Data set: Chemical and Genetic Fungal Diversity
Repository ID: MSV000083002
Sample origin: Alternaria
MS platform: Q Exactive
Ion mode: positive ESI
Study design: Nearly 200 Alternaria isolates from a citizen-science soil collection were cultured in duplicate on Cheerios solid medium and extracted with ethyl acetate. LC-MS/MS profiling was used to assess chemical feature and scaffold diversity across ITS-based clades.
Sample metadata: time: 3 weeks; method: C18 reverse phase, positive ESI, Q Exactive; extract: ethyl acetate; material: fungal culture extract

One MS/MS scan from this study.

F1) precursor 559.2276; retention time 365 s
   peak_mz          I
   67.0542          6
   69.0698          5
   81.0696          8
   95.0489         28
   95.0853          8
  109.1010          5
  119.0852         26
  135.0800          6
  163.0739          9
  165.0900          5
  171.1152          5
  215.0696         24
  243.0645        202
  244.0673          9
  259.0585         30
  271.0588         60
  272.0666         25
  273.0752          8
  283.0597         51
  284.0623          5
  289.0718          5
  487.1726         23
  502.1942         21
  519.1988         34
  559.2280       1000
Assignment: Ion formula probably C28H35N2O10+. Another ion of the same compound would help confirm this. Confidence 0.58.
Peaks:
- 559.2280 precursor
- 502.1942 C25H30N2O9+•
- 283.0597 C16H11O5+
- 273.0752 C15H13O5+
- 272.0666 C15H12O5+•
- 271.0588 C15H11O5+
- 259.0585 C14H11O5+
- 243.0645 C14H11O4+
- 215.0696 C13H11O3+
- 119.0852 C9H11+
- 95.0489 C6H7O+
